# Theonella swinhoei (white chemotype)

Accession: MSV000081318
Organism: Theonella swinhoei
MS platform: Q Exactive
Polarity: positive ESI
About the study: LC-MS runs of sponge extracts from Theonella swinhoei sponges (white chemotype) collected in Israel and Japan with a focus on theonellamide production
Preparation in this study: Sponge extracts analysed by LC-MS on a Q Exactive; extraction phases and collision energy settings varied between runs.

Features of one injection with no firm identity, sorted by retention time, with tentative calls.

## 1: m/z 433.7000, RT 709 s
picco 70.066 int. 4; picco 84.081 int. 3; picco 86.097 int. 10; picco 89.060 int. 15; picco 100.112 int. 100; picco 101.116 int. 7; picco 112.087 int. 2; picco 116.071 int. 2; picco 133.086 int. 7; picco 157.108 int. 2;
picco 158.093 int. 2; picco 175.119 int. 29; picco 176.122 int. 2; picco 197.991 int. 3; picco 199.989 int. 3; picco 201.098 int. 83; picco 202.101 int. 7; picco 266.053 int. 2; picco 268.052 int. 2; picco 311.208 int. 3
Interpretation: Small ions: 133.086 C6H13O3+, 100.112 C6H14N+, 89.060 C4H9O2+, 86.097 C5H12N+.

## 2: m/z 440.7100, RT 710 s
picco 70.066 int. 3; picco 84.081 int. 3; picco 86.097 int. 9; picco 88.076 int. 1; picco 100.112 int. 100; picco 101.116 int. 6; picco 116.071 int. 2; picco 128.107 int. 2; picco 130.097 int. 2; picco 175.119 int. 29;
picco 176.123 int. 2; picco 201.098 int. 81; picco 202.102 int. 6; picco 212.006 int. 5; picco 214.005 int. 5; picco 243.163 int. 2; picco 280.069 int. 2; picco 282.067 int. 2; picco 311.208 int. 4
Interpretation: Small ions: 100.112 C6H14N+, 86.097 C5H12N+.

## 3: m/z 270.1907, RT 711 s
picco 55.055 int. 2; picco 57.071 int. 6 <C4H9+>; picco 59.050 int. 2; picco 69.071 int. 6 <C5H9+>; picco 71.086 int. 5 <C5H11+>; picco 74.097 int. 2; picco 80.948 int. 2; picco 81.071 int. 5 <C6H9+>; picco 83.086 int. 5 <C6H11+>; picco 85.102 int. 2;
picco 87.045 int. 3; picco 88.076 int. 1; picco 89.060 int. 100 <C4H9O2+>; picco 90.064 int. 5; picco 93.070 int. 1; picco 95.086 int. 3; picco 97.102 int. 3; picco 107.071 int. 4; picco 107.967 int. 10; picco 109.101 int. 2;
picco 121.101 int. 2; picco 123.081 int. 2; picco 130.086 int. 2; picco 133.086 int. 53 <C6H13O3+>; picco 134.089 int. 5; picco 144.952 int. 2; picco 146.950 int. 4; picco 151.096 int. 4 <C6H15O4+>; picco 161.012 int. 5; picco 177.112 int. 7 <C8H17O4+ (C3H11NO2 lost)>;
picco 184.993 int. 3; picco 195.122 int. 3; picco 239.148 int. 9; picco 251.848 int. 6; picco 253.846 int. 6
Interpretation: Tentatively 2,5,8,11,14-Pentaoxahexadecan-16-ol, COCCOCCOCCOCCOCCO or a related isomer (C11H24O6, [M+NH4]+). Class: Organooxygen compounds. (p = 0.60).
Ranked candidates for C11H24O6 [M+NH4]+: 2,5,8,11,14-Pentaoxahexadecan-16-ol, COCCOCCOCCOCCOCCO 0.30; something else 0.70

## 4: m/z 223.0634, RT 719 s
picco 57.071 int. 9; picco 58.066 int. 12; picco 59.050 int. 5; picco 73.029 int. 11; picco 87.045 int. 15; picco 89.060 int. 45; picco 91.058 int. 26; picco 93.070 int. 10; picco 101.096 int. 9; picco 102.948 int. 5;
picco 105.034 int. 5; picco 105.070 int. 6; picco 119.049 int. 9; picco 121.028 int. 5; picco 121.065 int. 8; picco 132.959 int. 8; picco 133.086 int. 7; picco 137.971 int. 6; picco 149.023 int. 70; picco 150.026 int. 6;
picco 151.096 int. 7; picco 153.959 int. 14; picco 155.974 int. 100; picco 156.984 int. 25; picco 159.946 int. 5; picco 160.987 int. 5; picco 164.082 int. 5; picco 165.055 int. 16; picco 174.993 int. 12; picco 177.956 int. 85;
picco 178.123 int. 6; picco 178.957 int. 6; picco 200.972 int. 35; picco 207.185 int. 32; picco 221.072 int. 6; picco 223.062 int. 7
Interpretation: Small ions: 121.065 C8H9O+, 105.070 C8H9+, 101.096 C6H13O+, 93.070 C7H9+, 89.060 C4H9O2+, 87.045 C4H7O2+, 73.029 C3H5O2+.

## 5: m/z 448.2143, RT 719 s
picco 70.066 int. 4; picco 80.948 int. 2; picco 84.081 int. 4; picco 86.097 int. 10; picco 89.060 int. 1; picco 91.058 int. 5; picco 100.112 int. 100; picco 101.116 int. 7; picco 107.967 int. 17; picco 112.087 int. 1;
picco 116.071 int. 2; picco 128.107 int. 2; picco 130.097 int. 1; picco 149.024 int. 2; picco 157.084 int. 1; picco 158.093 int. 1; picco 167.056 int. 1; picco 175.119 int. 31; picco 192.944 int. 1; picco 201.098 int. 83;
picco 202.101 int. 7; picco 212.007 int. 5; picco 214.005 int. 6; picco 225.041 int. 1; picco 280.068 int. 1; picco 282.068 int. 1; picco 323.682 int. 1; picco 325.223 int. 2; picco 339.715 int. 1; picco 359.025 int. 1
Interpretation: Small ions: 100.112 C6H14N+, 86.097 C5H12N+.

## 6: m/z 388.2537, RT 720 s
picco 57.071 int. 9 <C4H9+>; picco 71.086 int. 13 <C5H11+>; picco 87.045 int. 2; picco 89.060 int. 56 <C4H9O2+>; picco 90.063 int. 3; picco 101.060 int. 1; picco 107.071 int. 2; picco 111.044 int. 1; picco 113.060 int. 3; picco 129.055 int. 2;
picco 133.086 int. 20 <C6H13O3+>; picco 134.089 int. 2; picco 147.065 int. 2; picco 149.023 int. 100 <C8H5O3+>; picco 167.034 int. 4; picco 177.112 int. 2
Interpretation: Likely Octaethylene glycol, OCCOCCOCCOCCOCCOCCOCCOCCO or a close isomer (C16H34O9, [M+NH4]+). (p = 0.89).
Ranked candidates for C16H34O9 [M+NH4]+: Octaethylene glycol, OCCOCCOCCOCCOCCOCCOCCOCCO 0.34; something else 0.66

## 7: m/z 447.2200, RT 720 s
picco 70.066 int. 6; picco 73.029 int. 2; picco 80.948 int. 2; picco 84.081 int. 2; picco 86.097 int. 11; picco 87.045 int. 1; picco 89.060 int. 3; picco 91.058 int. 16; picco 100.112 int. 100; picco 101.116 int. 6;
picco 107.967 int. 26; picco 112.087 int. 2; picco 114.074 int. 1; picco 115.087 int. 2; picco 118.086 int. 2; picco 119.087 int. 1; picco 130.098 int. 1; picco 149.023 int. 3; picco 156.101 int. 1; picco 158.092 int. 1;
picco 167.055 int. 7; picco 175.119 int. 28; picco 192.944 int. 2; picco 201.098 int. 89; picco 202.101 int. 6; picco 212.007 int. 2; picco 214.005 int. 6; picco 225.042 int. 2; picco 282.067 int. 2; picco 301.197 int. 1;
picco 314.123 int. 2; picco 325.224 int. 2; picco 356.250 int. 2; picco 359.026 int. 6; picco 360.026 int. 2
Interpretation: Small ions: 100.112 C6H14N+, 86.097 C5H12N+, 70.066 C4H8N+.

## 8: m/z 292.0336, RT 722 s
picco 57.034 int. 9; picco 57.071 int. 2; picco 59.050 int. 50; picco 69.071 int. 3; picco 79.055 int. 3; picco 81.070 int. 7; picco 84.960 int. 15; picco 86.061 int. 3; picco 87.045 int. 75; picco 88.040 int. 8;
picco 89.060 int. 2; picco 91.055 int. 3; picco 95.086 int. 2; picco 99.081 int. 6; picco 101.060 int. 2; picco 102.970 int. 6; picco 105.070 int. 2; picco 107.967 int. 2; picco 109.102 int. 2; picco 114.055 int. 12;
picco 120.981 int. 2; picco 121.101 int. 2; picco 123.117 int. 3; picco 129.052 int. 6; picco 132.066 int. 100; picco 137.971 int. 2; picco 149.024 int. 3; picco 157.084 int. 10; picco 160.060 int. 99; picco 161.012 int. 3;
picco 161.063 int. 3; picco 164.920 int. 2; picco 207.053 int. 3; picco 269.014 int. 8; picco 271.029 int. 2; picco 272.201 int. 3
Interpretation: Small ions: 132.066 C5H10NO3+, 114.055 C5H8NO2+, 88.040 C3H6NO2+, 87.045 C4H7O2+, 81.070 C6H9+.

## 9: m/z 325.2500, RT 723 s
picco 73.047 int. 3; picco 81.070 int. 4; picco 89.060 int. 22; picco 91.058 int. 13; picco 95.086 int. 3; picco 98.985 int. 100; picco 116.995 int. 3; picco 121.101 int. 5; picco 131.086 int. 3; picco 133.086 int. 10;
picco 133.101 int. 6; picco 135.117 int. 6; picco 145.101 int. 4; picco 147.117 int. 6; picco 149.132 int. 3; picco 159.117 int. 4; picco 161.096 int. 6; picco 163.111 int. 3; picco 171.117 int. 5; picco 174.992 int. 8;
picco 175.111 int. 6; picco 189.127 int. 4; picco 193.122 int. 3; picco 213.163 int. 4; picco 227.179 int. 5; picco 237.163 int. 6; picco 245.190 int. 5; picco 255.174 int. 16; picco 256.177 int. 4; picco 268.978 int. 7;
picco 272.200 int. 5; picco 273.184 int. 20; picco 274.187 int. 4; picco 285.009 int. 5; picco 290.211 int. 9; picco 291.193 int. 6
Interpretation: Small ions: 135.117 C10H15+, 133.086 C6H13O3+, 89.060 C4H9O2+.

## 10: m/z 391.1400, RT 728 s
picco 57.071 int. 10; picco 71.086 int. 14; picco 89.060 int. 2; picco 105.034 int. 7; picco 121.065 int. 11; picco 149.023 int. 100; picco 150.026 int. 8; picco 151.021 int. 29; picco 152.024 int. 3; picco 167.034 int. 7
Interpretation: Small ions: 121.065 C8H9O+, 71.086 C5H11+.

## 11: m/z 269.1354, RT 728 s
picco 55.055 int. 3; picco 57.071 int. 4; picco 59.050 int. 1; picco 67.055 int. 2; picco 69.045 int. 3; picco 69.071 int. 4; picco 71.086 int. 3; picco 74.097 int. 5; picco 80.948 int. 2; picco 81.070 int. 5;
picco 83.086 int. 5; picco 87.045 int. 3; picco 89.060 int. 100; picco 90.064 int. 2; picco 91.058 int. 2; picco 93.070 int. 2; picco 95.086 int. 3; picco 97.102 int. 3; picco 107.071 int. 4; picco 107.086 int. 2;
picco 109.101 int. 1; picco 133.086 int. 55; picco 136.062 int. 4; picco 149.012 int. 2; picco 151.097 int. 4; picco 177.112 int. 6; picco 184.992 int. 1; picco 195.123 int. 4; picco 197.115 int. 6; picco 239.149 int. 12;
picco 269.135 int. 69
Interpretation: Small ions: 89.060 C4H9O2+.

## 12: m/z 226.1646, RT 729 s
picco 57.071 int. 5 <C4H9+>; picco 69.071 int. 4; picco 81.070 int. 4; picco 83.086 int. 4; picco 87.045 int. 3; picco 89.060 int. 98 <C4H9O2+>; picco 90.064 int. 4; picco 93.070 int. 4; picco 95.061 int. 7; picco 95.086 int. 4 <C7H11+>;
picco 105.034 int. 3; picco 105.070 int. 3; picco 107.071 int. 11 <C4H11O3+>; picco 109.101 int. 4; picco 121.101 int. 3; picco 123.055 int. 3; picco 133.065 int. 3; picco 133.086 int. 47 <C6H13O3+ (C3H11NO2 lost)>; picco 134.088 int. 3; picco 137.971 int. 4;
picco 151.096 int. 7 <C6H15O4+ (C3H9NO lost)>; picco 156.974 int. 3; picco 163.940 int. 4; picco 164.920 int. 3; picco 177.112 int. 5 <C8H17O4+ (CH7NO lost)>; picco 177.957 int. 3; picco 178.957 int. 3; picco 179.118 int. 32; picco 180.121 int. 4; picco 181.950 int. 5;
picco 184.099 int. 4; picco 195.122 int. 32 <C8H19O5+ (CH5N lost)>; picco 196.126 int. 4; picco 197.128 int. 5; picco 207.185 int. 100; picco 208.189 int. 16
Interpretation: C9H24NO5+; most likely C9H20O5 as [M+NH4]+. No structure assigned. Class: Organooxygen compounds. (p = 0.96).
Ranked candidates for C9H20O5 [M+NH4]+: COCCOCCOCCOCCO 0.38; something else 0.62

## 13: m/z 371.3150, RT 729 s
picco 55.055 int. 5 <C4H7+>; picco 57.071 int. 24 <C4H9+ (piece *CCCC)>; picco 71.086 int. 36 <C5H11+>; picco 73.029 int. 8 <C3H5O2+>; picco 73.047 int. 6; picco 83.050 int. 9 <C5H7O+>; picco 87.044 int. 3; picco 89.060 int. 53; picco 90.064 int. 1; picco 91.058 int. 46;
picco 101.060 int. 75 <C5H9O2+>; picco 102.063 int. 4; picco 107.967 int. 3; picco 111.044 int. 53 <C6H7O2+>; picco 112.048 int. 3; picco 116.967 int. 2; picco 118.086 int. 4; picco 129.055 int. 100 <C6H9O3+>; picco 130.058 int. 5; picco 133.086 int. 16;
picco 141.998 int. 3; picco 142.159 int. 1; picco 147.065 int. 81 <C6H11O4+>; picco 148.068 int. 6; picco 167.055 int. 5; picco 195.024 int. 1; picco 215.086 int. 3; picco 249.034 int. 1; picco 267.045 int. 8; picco 268.977 int. 3;
picco 285.008 int. 15; picco 286.009 int. 5; picco 287.006 int. 3; picco 299.061 int. 4; picco 303.019 int. 4; picco 311.034 int. 4
Interpretation: Likely Di(2-ethylhexyl) adipate, CCCCC(CC)COC(=O)CCCCC(=O)OCC(CC)CCCC (C22H42O4, [M+H]+). Class: Fatty Acyls. (p = 0.85).
Ranked candidates for C22H42O4 [M+H]+: Di(2-ethylhexyl) adipate, CCCCC(CC)COC(=O)CCCCC(=O)OCC(CC)CCCC 0.85; something else 0.15

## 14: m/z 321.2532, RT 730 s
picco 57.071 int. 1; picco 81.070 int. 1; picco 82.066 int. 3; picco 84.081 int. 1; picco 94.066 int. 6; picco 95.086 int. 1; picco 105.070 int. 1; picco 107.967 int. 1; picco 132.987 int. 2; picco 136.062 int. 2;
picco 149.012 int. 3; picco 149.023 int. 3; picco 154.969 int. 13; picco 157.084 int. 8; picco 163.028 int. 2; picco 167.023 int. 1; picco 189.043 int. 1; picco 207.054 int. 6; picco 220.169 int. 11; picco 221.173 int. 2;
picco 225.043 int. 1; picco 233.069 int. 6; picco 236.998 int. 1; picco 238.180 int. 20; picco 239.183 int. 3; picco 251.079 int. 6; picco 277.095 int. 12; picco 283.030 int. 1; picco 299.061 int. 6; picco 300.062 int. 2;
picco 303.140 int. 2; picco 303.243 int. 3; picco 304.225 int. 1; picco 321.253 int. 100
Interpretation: C19H33N2O2+; most likely C19H32N2O2 as [M+H]+. No structure assigned.

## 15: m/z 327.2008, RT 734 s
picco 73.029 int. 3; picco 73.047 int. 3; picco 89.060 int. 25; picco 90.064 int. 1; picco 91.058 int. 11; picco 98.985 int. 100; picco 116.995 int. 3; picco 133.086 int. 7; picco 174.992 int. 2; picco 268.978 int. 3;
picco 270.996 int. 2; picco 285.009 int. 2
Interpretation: Tentative composition C14H31O8+. The call may need more than this one scan. Some main peaks are unassigned, so the spectrum may be mixed.
